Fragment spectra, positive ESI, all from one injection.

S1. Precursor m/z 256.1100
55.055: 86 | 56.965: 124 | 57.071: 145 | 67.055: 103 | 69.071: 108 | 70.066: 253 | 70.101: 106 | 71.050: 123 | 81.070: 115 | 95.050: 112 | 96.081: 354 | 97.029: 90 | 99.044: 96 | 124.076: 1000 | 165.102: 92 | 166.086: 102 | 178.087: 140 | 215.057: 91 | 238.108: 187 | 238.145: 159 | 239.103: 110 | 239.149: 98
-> Ion formula probably C13H19ClNO2+. RT = 0.5 min.
Assigned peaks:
- 55.055: C4H7+
- 57.071: C4H9+
- 67.055: C5H7+
- 69.071: C5H9+
- 70.066: C4H8N+
- 71.050: C4H7O+
- 81.070: C6H9+
- 95.050: C6H7O+
- 96.081: C6H10N+
- 97.029: C5H5O2+
- 99.044: C5H7O2+
- 124.076: C7H10NO+
- 166.086: C9H12NO2+ (loss of C4H7Cl)
- 178.087: C10H12NO2+ (loss of C3H7Cl)

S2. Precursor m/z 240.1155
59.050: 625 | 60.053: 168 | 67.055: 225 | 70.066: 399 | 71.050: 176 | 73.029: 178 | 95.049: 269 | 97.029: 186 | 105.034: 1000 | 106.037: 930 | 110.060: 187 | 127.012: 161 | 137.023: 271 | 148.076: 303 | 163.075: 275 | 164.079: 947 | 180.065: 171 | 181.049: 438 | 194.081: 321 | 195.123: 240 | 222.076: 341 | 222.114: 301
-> Likely metal adduct ion. This scan alone may not settle the call. RT = 0.5 min

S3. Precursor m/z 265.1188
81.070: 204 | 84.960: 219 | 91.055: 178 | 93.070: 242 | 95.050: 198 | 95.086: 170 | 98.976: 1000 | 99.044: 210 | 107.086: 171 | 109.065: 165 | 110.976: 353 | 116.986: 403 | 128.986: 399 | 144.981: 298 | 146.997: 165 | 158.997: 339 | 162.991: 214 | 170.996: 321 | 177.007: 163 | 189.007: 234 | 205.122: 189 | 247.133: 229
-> Ion formula C13H17N2O4+; adduct and structure open. This scan alone may not settle the call. RT = 0.5 min

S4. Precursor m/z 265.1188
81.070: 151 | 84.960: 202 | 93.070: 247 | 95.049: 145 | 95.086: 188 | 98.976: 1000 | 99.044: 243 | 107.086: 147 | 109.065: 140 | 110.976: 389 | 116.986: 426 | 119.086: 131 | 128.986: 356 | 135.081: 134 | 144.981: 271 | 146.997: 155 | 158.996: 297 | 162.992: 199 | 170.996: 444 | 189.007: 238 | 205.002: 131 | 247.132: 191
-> Ion formula C13H17N2O4+; adduct and structure open. This scan alone may not settle the call. Much of the strong signal is not assigned to this ion. RT = 0.5 min

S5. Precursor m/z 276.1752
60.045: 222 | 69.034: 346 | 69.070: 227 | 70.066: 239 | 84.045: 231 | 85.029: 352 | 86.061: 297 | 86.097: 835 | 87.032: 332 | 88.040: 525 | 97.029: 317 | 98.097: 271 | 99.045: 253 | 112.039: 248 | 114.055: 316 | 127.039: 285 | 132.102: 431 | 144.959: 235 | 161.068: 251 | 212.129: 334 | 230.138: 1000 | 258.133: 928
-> Likely inorganic or metal-containing ion. This scan alone may not settle the call. RT = 0.5 min

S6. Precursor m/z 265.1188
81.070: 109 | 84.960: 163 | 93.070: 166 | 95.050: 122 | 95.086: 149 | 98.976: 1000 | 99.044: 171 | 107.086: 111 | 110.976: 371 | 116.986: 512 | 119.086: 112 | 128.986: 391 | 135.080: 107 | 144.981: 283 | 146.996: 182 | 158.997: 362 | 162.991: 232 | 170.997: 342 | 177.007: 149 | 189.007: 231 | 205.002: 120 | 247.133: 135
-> Ion formula C13H17N2O4+; adduct and structure open. This scan alone may not settle the call. Much of the strong signal is not assigned to this ion. RT = 0.5 min

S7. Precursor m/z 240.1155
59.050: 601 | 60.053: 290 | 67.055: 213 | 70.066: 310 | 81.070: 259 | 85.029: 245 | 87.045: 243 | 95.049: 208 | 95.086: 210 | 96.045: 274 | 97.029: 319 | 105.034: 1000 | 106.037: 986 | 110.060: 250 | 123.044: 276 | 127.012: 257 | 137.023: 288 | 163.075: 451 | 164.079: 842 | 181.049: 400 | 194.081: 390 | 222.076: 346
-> Likely metal adduct ion. This scan alone may not settle the call. RT = 0.5 min

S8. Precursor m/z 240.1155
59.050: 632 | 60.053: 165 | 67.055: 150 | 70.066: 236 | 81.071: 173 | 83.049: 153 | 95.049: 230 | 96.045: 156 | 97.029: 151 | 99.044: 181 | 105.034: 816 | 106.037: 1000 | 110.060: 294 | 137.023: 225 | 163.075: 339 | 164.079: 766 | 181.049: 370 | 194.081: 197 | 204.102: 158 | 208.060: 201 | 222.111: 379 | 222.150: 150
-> Likely metal adduct ion. This scan alone may not settle the call. RT = 0.5 min

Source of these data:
Source given for the study: chemicals
MS platform: Q Exactive Plus
Preparation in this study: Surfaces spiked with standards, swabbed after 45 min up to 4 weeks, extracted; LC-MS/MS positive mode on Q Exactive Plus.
Sample metadata: material: carnitine; time: 10080 min; setting: Bench surface; dose: 0.1 uM
Project: Swabbing Project Massive Documents data
Repository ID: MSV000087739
